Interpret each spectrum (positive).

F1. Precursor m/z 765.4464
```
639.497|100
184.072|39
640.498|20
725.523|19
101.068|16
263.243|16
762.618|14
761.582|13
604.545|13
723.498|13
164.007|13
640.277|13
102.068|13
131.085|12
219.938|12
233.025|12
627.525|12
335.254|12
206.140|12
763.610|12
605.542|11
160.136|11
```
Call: By mass alone: 131.085 C10H11+. RT = 12.7 min

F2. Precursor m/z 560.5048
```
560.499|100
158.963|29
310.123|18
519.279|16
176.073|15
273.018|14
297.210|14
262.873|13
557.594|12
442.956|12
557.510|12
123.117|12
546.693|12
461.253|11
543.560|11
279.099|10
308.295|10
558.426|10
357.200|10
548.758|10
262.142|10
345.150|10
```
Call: Tentative composition C34H67NNaO3+. Another ion of the same compound would help confirm this. RT = 12.5 min

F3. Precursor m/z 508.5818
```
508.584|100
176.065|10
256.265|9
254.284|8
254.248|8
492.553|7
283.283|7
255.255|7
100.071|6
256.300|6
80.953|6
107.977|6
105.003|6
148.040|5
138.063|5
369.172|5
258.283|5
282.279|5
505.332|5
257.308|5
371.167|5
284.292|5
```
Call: Tentative composition C35H74N+. This scan alone may not settle the call. RT = 12.4 min

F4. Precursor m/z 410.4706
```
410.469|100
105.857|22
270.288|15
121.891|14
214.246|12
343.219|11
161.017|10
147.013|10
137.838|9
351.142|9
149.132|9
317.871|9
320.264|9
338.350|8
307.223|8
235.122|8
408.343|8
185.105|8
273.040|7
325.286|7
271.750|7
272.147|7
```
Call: Tentative composition C28H60N+. This scan alone may not settle the call. RT = 11.1 min

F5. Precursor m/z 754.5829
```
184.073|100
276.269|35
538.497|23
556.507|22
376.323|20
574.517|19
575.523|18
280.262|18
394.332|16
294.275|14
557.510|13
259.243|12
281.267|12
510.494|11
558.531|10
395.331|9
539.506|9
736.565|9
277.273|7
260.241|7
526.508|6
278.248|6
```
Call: Neutral losses: C6H12O6 to 574.517. RT = 10.9 min

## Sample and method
Study organism: Homo sapiens
Instrument: maXis
Preparation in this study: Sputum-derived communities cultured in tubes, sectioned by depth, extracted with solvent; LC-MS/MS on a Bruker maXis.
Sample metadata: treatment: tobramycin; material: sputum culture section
Data set: 3D WinCF Tubes
Keywords: cystic fibrosis
Accession: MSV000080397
